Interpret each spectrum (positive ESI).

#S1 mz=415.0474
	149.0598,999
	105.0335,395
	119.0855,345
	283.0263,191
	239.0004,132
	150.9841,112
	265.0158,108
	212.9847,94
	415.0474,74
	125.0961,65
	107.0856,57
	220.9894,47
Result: Fragments with one fitting formula: 125.0961 C8H13O+, 119.0855 C9H11+, 107.0856 C8H11+. Formula candidates: C20H15O8S+ 0.20. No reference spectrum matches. Retention 327 s.

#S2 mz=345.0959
	193.0494,999 C10H9O4+
	123.0440,844 C7H7O2+
	165.0546,488 C9H9O3+
	147.0441,226 C9H7O2+
	177.0543,158 C10H9O3+
	313.1066,143
	163.0388,136 C9H7O3+
	327.0864,128 C18H15O6+ (H2O lost)
	135.0438,112 C8H7O2+
	191.0697,99 C11H11O3+
	223.0602,65 C11H11O5+
	212.0788,60
	99.0440,58 C5H7O2+
	131.0491,56 C9H7O+
	211.0760,52 C14H11O2+
	345.0963,52 precursor
	137.0598,52 C8H9O2+
	195.0643,49 C10H11O4+
Result: Likely formula C18H16O7 ([M+H]+, ion C18H17O7+). Retention 113 s.

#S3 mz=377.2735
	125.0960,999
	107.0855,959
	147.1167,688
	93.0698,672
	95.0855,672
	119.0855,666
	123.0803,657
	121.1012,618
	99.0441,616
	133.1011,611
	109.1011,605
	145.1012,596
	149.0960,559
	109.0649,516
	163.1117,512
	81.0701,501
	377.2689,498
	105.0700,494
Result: Fragments with one fitting formula: 163.1117 C11H15O+, 149.0960 C10H13O+, 147.1167 C11H15+, 145.1012 C11H13+, 133.1011 C10H13+, 125.0960 C8H13O+, 123.0803 C8H11O+, 121.1012 C9H13+, 119.0855 C9H11+, 109.1011 C8H13+, 109.0649 C7H9O+, 107.0855 C8H11+, 105.0700 C8H9+, 99.0441 C5H7O2+, 95.0855 C7H11+, 93.0698 C7H9+, 81.0701 C6H9+. Formula: undetermined. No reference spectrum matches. Retention 302 s.

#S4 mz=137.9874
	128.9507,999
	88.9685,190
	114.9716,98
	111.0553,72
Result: Likely inorganic or metal-containing ion. Retention 454 s.

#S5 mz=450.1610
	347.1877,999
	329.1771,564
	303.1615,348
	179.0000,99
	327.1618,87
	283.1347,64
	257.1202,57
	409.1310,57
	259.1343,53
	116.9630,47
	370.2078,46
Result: Formula candidates: C22H29ClN3O3S+ 0.23. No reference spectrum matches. Retention 354 s.

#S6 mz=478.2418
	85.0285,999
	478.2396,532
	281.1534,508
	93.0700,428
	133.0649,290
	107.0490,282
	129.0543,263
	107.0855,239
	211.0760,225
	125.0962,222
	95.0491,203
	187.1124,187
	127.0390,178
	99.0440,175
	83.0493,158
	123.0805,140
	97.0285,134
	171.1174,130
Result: Fragments with one fitting formula: 171.1174 C13H15+, 129.0543 C6H9O3+, 127.0390 C6H7O3+, 125.0962 C8H13O+, 123.0805 C8H11O+, 107.0855 C8H11+, 107.0490 C7H7O+, 99.0440 C5H7O2+, 97.0285 C5H5O2+, 95.0491 C6H7O+, 93.0700 C7H9+, 85.0285 C4H5O2+, 83.0493 C5H7O+. Formula candidates: C25H36NO8+ 0.20. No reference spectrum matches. Retention 208 s.

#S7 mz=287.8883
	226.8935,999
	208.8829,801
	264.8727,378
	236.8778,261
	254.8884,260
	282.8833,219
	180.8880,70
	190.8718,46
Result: Likely inorganic or metal-containing ion. Retention 585 s.

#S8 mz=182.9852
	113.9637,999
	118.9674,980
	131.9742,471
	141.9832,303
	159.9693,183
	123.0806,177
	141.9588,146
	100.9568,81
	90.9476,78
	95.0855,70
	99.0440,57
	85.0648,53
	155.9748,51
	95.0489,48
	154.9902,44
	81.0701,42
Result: Likely inorganic or metal-containing ion. Retention 472 s.

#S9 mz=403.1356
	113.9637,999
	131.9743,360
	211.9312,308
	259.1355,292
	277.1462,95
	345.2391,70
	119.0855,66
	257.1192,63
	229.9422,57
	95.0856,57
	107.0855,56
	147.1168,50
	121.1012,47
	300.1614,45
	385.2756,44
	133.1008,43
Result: Probably not a sample metabolite as such: iron adduct ion, FeC16H31N2O4S+. Retention 317 s.

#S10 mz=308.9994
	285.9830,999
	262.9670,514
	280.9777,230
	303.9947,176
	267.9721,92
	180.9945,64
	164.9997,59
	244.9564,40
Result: Likely inorganic or metal-containing ion. Retention 50 s.

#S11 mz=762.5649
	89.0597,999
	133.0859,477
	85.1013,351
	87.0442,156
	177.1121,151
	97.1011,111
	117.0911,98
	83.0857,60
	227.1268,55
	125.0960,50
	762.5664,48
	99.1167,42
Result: Fragments with one fitting formula: 133.0859 C6H13O3+, 125.0960 C8H13O+, 117.0911 C6H13O2+, 97.1011 C7H13+, 89.0597 C4H9O2+, 87.0442 C4H7O2+, 85.1013 C6H13+, 83.0857 C6H11+. Often a marker: 133.0859 (polyethylene glycol unit), 89.0597 (polyethylene glycol unit); isomers are possible. Formula: undetermined. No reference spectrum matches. Retention 353 s.

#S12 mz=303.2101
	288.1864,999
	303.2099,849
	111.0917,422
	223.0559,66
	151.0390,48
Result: Fragments with one fitting formula: 111.0917 C6H11N2+. Formula candidates: C15H31N2O2S+ 0.18. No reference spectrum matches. Retention 51 s.

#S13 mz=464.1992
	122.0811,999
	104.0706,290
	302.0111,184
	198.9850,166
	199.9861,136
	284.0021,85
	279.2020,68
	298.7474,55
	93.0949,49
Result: Fragments with one fitting formula: 122.0811 C4H12NO3+, 104.0706 C4H10NO2+. Formula: undetermined. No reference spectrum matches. Retention 22 s.

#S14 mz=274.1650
	274.1651,999 precursor
	208.1330,315 C12H18NO2+ (CH6O3 lost)
	256.1533,291
	221.0814,107
	238.1441,106 C13H20NO3+ (2 H2O lost)
	239.0906,93
	232.9298,74
	132.0651,74 C5H10NO3+
	93.0705,69 C7H9+
	146.0814,62 C6H12NO3+
	104.0706,59 C4H10NO2+
	193.0866,57 C11H13O3+ (C2H11NO2 lost)
	81.0699,56 C6H9+
	151.0761,56
Result: Tentative composition C13H24NO5+. Retention 63 s.

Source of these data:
Organism listed for the study: Homo sapiens
Acquired on: Q Exactive
Setting: house
Material: surface swab
Extract: ethanol
Study: Homechem LCMS data
